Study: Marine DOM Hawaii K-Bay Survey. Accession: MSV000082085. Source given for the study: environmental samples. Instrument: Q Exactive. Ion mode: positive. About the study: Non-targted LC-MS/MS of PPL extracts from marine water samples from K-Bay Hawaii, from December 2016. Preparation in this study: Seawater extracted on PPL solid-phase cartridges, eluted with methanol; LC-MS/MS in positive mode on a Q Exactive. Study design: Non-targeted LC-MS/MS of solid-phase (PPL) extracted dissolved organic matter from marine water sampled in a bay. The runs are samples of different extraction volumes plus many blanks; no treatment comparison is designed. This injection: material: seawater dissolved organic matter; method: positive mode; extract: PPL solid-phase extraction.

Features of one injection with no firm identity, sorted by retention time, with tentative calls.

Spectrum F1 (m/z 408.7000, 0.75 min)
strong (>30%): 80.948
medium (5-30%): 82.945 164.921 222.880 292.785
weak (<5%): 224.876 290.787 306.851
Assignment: Likely inorganic or metal-containing ion.

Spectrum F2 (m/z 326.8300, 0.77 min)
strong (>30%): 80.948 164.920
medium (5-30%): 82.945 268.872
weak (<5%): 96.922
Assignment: Likely inorganic or metal-containing ion.

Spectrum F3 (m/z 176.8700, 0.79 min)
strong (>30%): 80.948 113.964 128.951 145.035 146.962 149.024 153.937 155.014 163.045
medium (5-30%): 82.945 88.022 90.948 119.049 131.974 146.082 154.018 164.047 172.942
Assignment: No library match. No confident formula.

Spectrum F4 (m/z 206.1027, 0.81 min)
strong (>30%): 84.044 [C4H6NO+] 84.960 111.044 [C6H7O2+] 126.055 [C6H8NO2+] 128.071 [C6H10NO2+] 128.950 170.081 [C8H12NO3+] 188.092 [C8H14NO4+]
medium (5-30%): 80.948 83.049 [C5H7O+] 85.028 [C4H5O2+] 97.029 [C5H5O2+] 98.060 [C5H8NO+] 113.964 146.081 [C6H12NO3+] 146.961 147.080 149.940
Assignment: Ion C8H16NO5+, likely [M+H]+ of C8H15NO5; structure open.
Structure candidates for C8H15NO5 [M+H]+, most likely first: 2-(Acetylamino)-2,6-Dideoxy-Alpha-Galactopyranose, CC(=O)NC1C(O)OC(C)C(O)C1O (13%); other (87%)

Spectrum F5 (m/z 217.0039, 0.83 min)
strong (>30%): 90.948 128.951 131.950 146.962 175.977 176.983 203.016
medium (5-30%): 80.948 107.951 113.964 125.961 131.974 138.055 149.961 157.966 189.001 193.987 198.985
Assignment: Likely inorganic or metal-containing ion.

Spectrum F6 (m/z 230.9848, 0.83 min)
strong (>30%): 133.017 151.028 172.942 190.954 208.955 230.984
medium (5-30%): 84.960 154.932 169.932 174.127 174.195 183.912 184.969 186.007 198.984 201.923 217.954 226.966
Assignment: Likely inorganic or metal-containing ion.

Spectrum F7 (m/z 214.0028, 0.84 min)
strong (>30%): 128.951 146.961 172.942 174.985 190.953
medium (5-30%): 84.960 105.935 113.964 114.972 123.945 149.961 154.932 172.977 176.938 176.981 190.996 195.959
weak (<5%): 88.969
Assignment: Likely inorganic or metal-containing ion.

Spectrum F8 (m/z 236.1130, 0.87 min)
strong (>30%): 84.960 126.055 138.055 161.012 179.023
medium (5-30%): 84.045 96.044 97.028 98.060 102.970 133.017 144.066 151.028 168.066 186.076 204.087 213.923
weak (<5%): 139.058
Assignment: Tentative composition C9H18NO6+. A better scan would help confirm this. Much of the strong signal is not assigned to this ion.
